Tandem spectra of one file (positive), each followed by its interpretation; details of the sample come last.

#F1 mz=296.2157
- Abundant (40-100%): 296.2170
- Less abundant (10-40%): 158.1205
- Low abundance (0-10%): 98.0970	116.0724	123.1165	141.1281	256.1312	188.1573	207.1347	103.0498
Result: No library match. No confident formula. Fragments with one fitting formula: 98.0970 C6H12N+. Retention 2.2 min.

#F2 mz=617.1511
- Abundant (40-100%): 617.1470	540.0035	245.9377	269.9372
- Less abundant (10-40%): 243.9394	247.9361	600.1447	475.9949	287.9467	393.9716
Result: Ion formula probably C27H30NaO15+. A better scan would help confirm this. Some main peaks are unassigned, so the spectrum may be mixed. Retention 2.3 min.

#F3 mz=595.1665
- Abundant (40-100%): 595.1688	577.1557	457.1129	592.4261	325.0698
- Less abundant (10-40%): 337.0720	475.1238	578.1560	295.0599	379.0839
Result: The ion is C27H31O15+. A better scan would help confirm this. Confidence 0.97. Retention 2.3 min.
Peaks: 295.0599 C17H11O5+ | 337.0720 C19H13O6+ | 457.1129 C23H21O10+ | 475.1238 C23H23O11+ | 577.1557 C27H29O14+ loss of H2O | 595.1688 C27H31O15+ precursor

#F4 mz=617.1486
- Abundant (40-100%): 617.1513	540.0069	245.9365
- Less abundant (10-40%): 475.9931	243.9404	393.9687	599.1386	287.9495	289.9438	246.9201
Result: The ion is C27H30NaO15+. A better scan would help confirm this. Some main peaks are unassigned, so the spectrum may be mixed. Retention 2.3 min.

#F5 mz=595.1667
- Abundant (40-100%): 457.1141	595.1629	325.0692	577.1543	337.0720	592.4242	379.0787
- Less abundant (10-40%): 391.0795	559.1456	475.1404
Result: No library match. No confident formula. Mass differences fit 2 H2O to 559.1456. Retention 2.4 min.

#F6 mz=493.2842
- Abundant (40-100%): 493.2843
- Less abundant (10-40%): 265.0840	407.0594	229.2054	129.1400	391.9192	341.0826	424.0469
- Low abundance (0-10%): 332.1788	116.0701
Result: Ion formula probably C28H37N4O4+. A better scan would help confirm this. Retention 2.4 min.

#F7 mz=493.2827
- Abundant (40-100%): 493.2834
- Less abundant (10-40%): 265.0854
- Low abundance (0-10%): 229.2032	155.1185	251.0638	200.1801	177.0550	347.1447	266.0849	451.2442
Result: Tentatively O=C1C2c3cc(ccc3OC2c2ccc(O)cc2)C2CC(O)=NCCCN1CCCCNCCCN2 or a related isomer (C28H36N4O4, [M+H]+). A better scan would help confirm this. Confidence 0.51. Retention 2.4 min.
Chance of each structure for C28H36N4O4 [M+H]+: O=C1C2c3cc(ccc3OC2c2ccc(O)cc2)C2CC(O)=NCCCN1CCCCNCCCN2, p=38% | O=C1CC2NCCCNCCCCN(CCCN1)C(=O)C1c3c(cccc32)OC1c1ccc(O)cc1, p=11% | O=C1CC2NCCCNCCCCN(CCCN1)C(=O)C=Cc1ccc(O)c(c1)Oc1ccc2cc1, p=5% | other, p=46%
Peaks: 155.1185 C8H15N2O+ | 177.0550 C10H9O3+ | 229.2032 C11H25N4O+ | 265.0854 C15H11N3O2+• | 266.0849 C19H10N2+• | 493.2834 C28H37N4O4+ precursor

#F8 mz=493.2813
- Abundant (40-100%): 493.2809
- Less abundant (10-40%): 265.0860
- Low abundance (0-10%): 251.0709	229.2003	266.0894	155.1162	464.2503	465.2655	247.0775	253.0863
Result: C28H37N4O4+; most likely C28H36N4O4 as [M+H]+. No structure assigned. Confidence 0.88. Retention 2.5 min.
Chance of each structure for C28H36N4O4 [M+H]+: O=C1C2c3cc(ccc3OC2c2ccc(O)cc2)C2CC(O)=NCCCN1CCCCNCCCN2, p=27% | O=C1CC2NCCCNCCCCN(CCCN1)C(=O)C=Cc1ccc(O)c(c1)Oc1ccc2cc1, p=15% | O=C1CC2NCCCNCCCCN(CCCN1)C(=O)C1c3c(cccc32)OC1c1ccc(O)cc1, p=14% | other, p=44%
Peaks: 247.0775 C17H11O2+ | 251.0709 C16H11O3+ | 253.0863 C16H13O3+ | 465.2655 C27H35N3O4+• | 493.2809 C28H37N4O4+ precursor

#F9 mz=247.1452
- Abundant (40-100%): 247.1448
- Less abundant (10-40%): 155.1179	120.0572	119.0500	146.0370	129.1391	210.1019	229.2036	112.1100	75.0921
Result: Ion formula probably C14H19N2O2+. A better scan would help confirm this. Retention 2.5 min.

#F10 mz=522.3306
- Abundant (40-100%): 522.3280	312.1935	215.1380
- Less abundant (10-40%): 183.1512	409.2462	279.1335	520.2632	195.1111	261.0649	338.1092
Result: C26H44N5O6+; most likely C26H43N5O6 as [M+H]+. No structure assigned. A better scan would help confirm this. Confidence 0.92. Retention 2.5 min.
Chance of each structure for C26H43N5O6 [M+H]+: CCC(C)C(N)C(=O)N1CCCC1C(=O)N1CCCC1C(=O)N1CCCC1C(=O)NC(C(=O)O)C(C)C (in silico), p=8% | CC(C)CC(N)C(=O)N1CCCC1C(=O)N1CCCC1C(=O)N1CCCC1C(=O)NC(C(=O)O)C(C)C (in silico), p=7% | other, p=85%
Peaks: 183.1512 C10H19N2O+ | 312.1935 C15H26N3O4+ | 338.1092 C13H16N5O6+ | 409.2462 C20H33N4O5+ | 522.3280 C26H44N5O6+ precursor

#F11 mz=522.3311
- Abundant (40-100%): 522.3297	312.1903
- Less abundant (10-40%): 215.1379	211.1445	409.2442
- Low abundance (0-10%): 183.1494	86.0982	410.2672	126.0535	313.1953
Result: C26H44N5O6+; most likely C26H43N5O6 as [M+H]+. No structure assigned. A better scan would help confirm this. Confidence 0.88. Retention 2.5 min.
Chance of each structure for C26H43N5O6 [M+H]+: CCC(C)C(N)C(=O)N1CCCC1C(=O)N1CCCC1C(=O)N1CCCC1C(=O)NC(C(=O)O)C(C)C (in silico), p=7% | CC(C)CC(N)C(=O)N1CCCC1C(=O)N1CCCC1C(=O)N1CCCC1C(=O)NC(C(=O)O)C(C)C (in silico), p=6% | other, p=87%
Peaks: 126.0535 C4H6N4O+• | 183.1494 C10H19N2O+ | 211.1445 C11H19N2O2+ | 312.1903 C10H26N5O6+ | 409.2442 C20H33N4O5+ | 410.2672 C21H36N3O5+ | 522.3297 C26H44N5O6+ precursor

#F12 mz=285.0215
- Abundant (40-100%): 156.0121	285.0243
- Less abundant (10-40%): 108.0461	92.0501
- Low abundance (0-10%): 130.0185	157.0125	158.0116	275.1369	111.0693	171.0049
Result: [M+H]+ of C10H9ClN4O2S, probably Sulfachloropyridazine, Nc1ccc(S(=O)(=O)Nc2ccc(Cl)nn2)cc1. Class: Benzene and substituted derivatives. Confidence 0.86. Retention 2.5 min.
Chance of each structure for C10H9ClN4O2S [M+H]+: Sulfachloropyridazine, Nc1ccc(S(=O)(=O)Nc2ccc(Cl)nn2)cc1, p=86% | Sulfaclozine, Nc1ccc(S(=O)(=O)Nc2cncc(Cl)n2)cc1, p=4% | other, p=10%
Peaks: 92.0501 C6H6N+ (*c1ccc(N)cc1) | 156.0121 C6H6NO2S+ (*S(=O)(=O)c1ccc(N)cc1) | 158.0116 C5H5ClN3O+ | 285.0243 C10H10ClN4O2S+ precursor

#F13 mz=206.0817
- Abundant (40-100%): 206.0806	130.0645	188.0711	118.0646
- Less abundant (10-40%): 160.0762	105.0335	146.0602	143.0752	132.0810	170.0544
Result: [M+H]+ of C11H11NO3, probably Indolelactic acid, O=C(O)C(O)Cc1c[nH]c2ccccc12. Confidence 0.85. Retention 2.5 min.
Chance of each structure for C11H11NO3 [M+H]+: Indolelactic acid, O=C(O)C(O)Cc1c[nH]c2ccccc12, p=85% | other, p=15%
Peaks: 105.0335 C7H5O+ | 132.0810 C9H10N+ (*Cc1c[nH]c2ccccc12) | 146.0602 C9H8NO+ loss of C2H4O2 | 160.0762 C10H10NO+ loss of CH2O2 | 188.0711 C11H10NO2+ loss of H2O | 206.0806 C11H12NO3+ precursor

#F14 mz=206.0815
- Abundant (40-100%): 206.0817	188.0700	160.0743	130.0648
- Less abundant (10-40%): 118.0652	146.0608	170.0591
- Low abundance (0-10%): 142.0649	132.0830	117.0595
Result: The ion is C11H12NO3+. A better scan would help confirm this. Retention 2.5 min.

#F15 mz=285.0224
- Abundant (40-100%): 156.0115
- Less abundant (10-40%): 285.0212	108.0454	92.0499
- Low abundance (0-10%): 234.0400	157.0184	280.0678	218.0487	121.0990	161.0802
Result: [M+H]+ of C10H9ClN4O2S; best candidate, uncertain: Sulfachloropyridazine, Nc1ccc(S(=O)(=O)Nc2ccc(Cl)nn2)cc1. A better scan would help confirm this. Confidence 0.52. Retention 2.5 min.
Chance of each structure for C10H9ClN4O2S [M+H]+: Sulfachloropyridazine, Nc1ccc(S(=O)(=O)Nc2ccc(Cl)nn2)cc1, p=52% | Sulfaclozine, Nc1ccc(S(=O)(=O)Nc2cncc(Cl)n2)cc1, p=34% | sulfachlorpyrazine, Nc1ccc(S(=O)(=O)Nc2cnc(Cl)cn2)cc1, p=3% | other, p=11%
Peaks: 92.0499 C6H6N+ | 108.0454 C6H6NO+ | 156.0115 C6H6NO2S+ | 157.0184 C4H5N4OS+ | 285.0212 C10H10ClN4O2S+ precursor

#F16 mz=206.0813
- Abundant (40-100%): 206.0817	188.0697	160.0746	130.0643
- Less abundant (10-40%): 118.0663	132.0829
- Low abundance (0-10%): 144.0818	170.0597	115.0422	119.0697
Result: The ion is C11H12NO3+. A better scan would help confirm this. Retention 2.6 min.

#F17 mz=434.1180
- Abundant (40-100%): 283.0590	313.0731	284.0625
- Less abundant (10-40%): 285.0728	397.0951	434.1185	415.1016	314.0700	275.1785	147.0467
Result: Reads as metal adduct ion. Confidence 0.51. Retention 2.7 min.

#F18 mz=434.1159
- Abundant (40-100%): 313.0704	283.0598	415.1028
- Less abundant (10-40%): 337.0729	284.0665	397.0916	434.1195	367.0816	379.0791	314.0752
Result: Reads as metal adduct ion. Confidence 0.51. Retention 2.7 min.

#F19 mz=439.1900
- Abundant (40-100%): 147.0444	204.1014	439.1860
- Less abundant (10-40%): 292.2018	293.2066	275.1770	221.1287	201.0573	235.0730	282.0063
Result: Ion formula probably C24H27N2O6+. A better scan would help confirm this. Confidence 0.62. Retention 2.7 min.
Peaks: 147.0444 C9H7O2+ | 221.1287 C12H17N2O2+ | 235.0730 C11H11N2O4+ | 275.1770 C16H23N2O2+ | 439.1860 C24H27N2O6+ precursor

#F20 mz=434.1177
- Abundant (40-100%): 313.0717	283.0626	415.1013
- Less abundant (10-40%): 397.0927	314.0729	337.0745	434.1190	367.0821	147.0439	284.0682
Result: Reads as metal adduct ion. Confidence 0.51. Retention 2.7 min.

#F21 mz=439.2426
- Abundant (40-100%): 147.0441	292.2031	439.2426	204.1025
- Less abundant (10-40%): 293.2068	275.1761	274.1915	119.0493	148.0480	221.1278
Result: [M+H]+ of C25H31N3O4; probably Dicoumaroyl Spermidine, O=C(C=Cc1ccc(O)cc1)NCCCCNCCCNC(=O)C=Cc1ccc(O)cc1 or a near isomer. What was isolated is the M+1 isotope of that ion. Confidence 0.77. Retention 2.8 min.

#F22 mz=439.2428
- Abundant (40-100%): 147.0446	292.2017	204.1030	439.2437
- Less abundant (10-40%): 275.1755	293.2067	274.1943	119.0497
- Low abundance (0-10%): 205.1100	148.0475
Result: Tentatively Dicoumaroyl Spermidine, O=C(C=Cc1ccc(O)cc1)NCCCCNCCCNC(=O)C=Cc1ccc(O)cc1 or a related isomer (C25H31N3O4, [M+H]+). What was isolated is the M+1 isotope of that ion. Confidence 0.68. Retention 2.8 min.

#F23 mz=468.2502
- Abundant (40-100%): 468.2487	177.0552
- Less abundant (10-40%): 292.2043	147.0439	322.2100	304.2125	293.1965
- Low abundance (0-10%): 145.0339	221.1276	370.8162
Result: C26H34N3O5+; most likely C26H33N3O5 as [M+H]+. No structure assigned. Confidence 0.77. Retention 2.8 min.
Chance of each structure for C26H33N3O5 [M+H]+: COc1cc(C=CC(=O)N(CCCN)CCCCNC(=O)C=Cc2ccc(O)cc2)ccc1O, p=14% | COc1cc(C=CC(=O)N(CCCCN)CCCNC(=O)C=Cc2ccc(O)cc2)ccc1O, p=14% | COc1cc(C=CC(=O)NCCCCN(CCCN)C(=O)C=Cc2ccc(O)cc2)ccc1O, p=7% | COc1cc(C=CC(=O)NCCCN(CCCCN)C(=O)C=Cc2ccc(O)cc2)ccc1O, p=4% | other, p=61%
Peaks: 147.0439 C9H7O2+ | 177.0552 C10H9O3+ | 292.2043 C16H26N3O2+ | 468.2487 C26H34N3O5+ precursor

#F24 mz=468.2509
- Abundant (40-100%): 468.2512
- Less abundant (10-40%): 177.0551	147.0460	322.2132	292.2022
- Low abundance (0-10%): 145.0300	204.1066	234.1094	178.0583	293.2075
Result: Tentatively COc1cc(C=CC(=O)NCCCNCCCCNC(=O)C=Cc2ccc(O)cc2)ccc1O or a related isomer (C26H33N3O5, [M+H]+). Confidence 0.51. Retention 2.9 min.
Chance of each structure for C26H33N3O5 [M+H]+: COc1cc(C=CC(=O)NCCCNCCCCNC(=O)C=Cc2ccc(O)cc2)ccc1O, p=18% | COc1cc(C=CC(=O)NCCCCNCCCNC(=O)C=Cc2ccc(O)cc2)ccc1O, p=10% | COc1cc(C=CC(=O)N(CCCCN)CCCNC(=O)C=Cc2ccc(O)cc2)ccc1O, p=10% | COc1cc(C=CC(=O)N(CCCN)CCCCNC(=O)C=Cc2ccc(O)cc2)ccc1O, p=9% | COc1cc(C=CC(=O)NCCCN(CCCCN)C(=O)C=Cc2ccc(O)cc2)ccc1O, p=8% | other, p=45%
Peaks: 145.0300 C9H5O2+ | 177.0551 C10H9O3+ | 234.1094 C8H16N3O5+ | 292.2022 C16H26N3O2+ | 322.2132 C17H28N3O3+ | 468.2512 C26H34N3O5+ precursor

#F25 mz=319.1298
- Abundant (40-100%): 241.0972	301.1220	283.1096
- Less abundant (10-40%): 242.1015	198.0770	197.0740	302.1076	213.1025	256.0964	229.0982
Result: C16H19N2O5+; most likely C16H18N2O5 as [M+H]+. No structure assigned. A better scan would help confirm this. Confidence 0.92. Retention 2.9 min.
Chance of each structure for C16H18N2O5 [M+H]+: C=CC1=C(C)C(=O)NC1(O)C=C1NC(=O)C(CCC(=O)O)=C1C, p=17% | C=CC1=C(C)C(=O)NC1=CC1(O)NC(=O)C(CCC(=O)O)=C1C, p=7% | C=CC1=C(C)C(O)(C=C2NC(=O)C(CCC(=O)O)=C2C)NC1=O, p=5% | other, p=71%
Peaks: 198.0770 C9H12NO4+ | 213.1025 C13H13N2O+ | 229.0982 C13H13N2O2+ loss of C3H6O3 | 241.0972 C14H13N2O2+ loss of C2H6O3 | 256.0964 C15H14NO3+ loss of CH5NO2 | 283.1096 C16H15N2O3+ loss of 2 H2O

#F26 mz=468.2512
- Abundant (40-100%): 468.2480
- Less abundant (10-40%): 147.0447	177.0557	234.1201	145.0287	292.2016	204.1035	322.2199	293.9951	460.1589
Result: Tentatively COc1cc(C=CC(=O)NCCCCNCCCNC(=O)C=Cc2ccc(O)cc2)ccc1O or a related isomer (C26H33N3O5, [M+H]+). Confidence 0.51. Retention 2.9 min.
Chance of each structure for C26H33N3O5 [M+H]+: COc1cc(C=CC(=O)NCCCCNCCCNC(=O)C=Cc2ccc(O)cc2)ccc1O, p=9% | COc1cc(C=CC(=O)N(CCCCN)CCCNC(=O)C=Cc2ccc(O)cc2)ccc1O, p=7% | COc1cc(C=CC(=O)N(CCCN)CCCCNC(=O)C=Cc2ccc(O)cc2)ccc1O, p=7% | COc1cc(C=CC(=O)NCCCCN(CCCN)C(=O)C=Cc2ccc(O)cc2)ccc1O, p=5% | COc1cc(C=CC(=O)NCCCN(CCCCN)C(=O)C=Cc2ccc(O)cc2)ccc1O, p=4% | other, p=68%
Peaks: 145.0287 C9H5O2+ | 147.0447 C9H7O2+ | 177.0557 C10H9O3+ | 204.1035 C12H14NO2+ | 292.2016 C16H26N3O2+ | 322.2199 C22H28NO+ | 468.2480 C26H34N3O5+ precursor

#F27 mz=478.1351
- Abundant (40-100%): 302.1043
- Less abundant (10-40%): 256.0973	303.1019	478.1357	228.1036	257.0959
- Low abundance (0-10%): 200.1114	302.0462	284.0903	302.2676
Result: The ion is C22H24NO11+. A better scan would help confirm this. Confidence 0.92. Retention 2.9 min.
Peaks: 228.1036 C14H14NO2+ | 256.0973 C15H14NO3+ | 257.0959 C19H13O+ | 302.1043 C16H16NO5+ | 303.1019 C20H15O3+ | 478.1357 C22H24NO11+ precursor

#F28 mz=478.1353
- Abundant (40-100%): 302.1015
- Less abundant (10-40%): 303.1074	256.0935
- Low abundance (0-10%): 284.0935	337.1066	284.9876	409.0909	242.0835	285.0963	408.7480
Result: Ion formula probably C22H24NO11+. A better scan would help confirm this. Confidence 0.73. Retention 2.9 min.
Peaks: 242.0835 C14H12NO3+ | 284.0935 C16H14NO4+ | 302.1015 C13H18O8+• | 337.1066 C20H17O5+

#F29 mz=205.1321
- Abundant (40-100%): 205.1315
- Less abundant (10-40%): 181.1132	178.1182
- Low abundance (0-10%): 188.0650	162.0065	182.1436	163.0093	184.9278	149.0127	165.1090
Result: Ion formula probably C10H18N2NaO+. A better scan would help confirm this. Retention 3.0 min.

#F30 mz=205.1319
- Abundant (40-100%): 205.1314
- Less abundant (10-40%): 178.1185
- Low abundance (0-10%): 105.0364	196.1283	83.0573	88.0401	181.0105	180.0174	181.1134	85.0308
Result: The ion is C10H18N2NaO+. A better scan would help confirm this. Retention 3.0 min.

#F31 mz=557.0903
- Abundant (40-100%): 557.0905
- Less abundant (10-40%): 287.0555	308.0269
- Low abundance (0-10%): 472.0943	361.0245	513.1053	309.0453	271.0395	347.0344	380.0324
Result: Ion formula probably C24H22NaO14+. Retention 3.1 min.

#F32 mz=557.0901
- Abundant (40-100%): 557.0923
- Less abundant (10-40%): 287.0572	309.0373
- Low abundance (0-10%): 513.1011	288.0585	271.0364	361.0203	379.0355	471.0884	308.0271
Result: Ion formula probably C24H22NaO14+. Confidence 0.78. Retention 3.1 min.
Chance of each structure for C24H22O14 [M+Na]+: Luteolin 7-O-(6''-malonylglucoside), O=C(O)CC(=O)OCC1OC(Oc2cc(O)c3c(=O)cc(-c4ccc(O)c(O)c4)oc3c2)C(O)C(O)C1O, p=21% | O=C(O)CC(=O)OCC1OC(Oc2cc(O)c3c(=O)c(O)c(-c4ccc(O)cc4)oc3c2)C(O)C(O)C1O, p=10% | O=C1C=CC(O)(c2coc3cc(OC4OC(COC(=O)CC(=O)O)C(O)C(O)C4O)cc(O)c3c2=O)C=C1, p=6% | O=C(O)CC(=O)OCC1OC(c2c(O)cc3oc(-c4ccc(O)c(O)c4)cc(=O)c3c2O)C(O)C(O)C1O, p=6% | other, p=57%
Peaks: 287.0572 C15H11O6+ | 309.0373 C15H10NaO6+ | 513.1011 C23H22NaO12+ loss of CO2 | 557.0923 C24H22NaO14+ precursor

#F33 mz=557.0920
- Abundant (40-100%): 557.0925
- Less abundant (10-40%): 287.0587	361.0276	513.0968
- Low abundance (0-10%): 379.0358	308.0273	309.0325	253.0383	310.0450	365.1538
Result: Ion formula probably C24H22NaO14+. A better scan would help confirm this. Retention 3.1 min.

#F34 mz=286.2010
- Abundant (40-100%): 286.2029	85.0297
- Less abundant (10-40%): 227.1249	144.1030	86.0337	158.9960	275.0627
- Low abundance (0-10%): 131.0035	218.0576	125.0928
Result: The ion is C15H28NO4+. Retention 3.1 min.

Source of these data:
Organism or sample type: Homo sapiens
Acquired on: impact
Study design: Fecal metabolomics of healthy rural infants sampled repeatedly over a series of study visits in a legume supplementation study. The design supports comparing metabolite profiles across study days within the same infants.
Run details: clinical group: healthy; time: day 24; extract: ethanol-water (9:1); material: feces; method: C18 reverse phase, ESI positive, Maxis Impact HD
Data set: Malawi Legume Study
Repository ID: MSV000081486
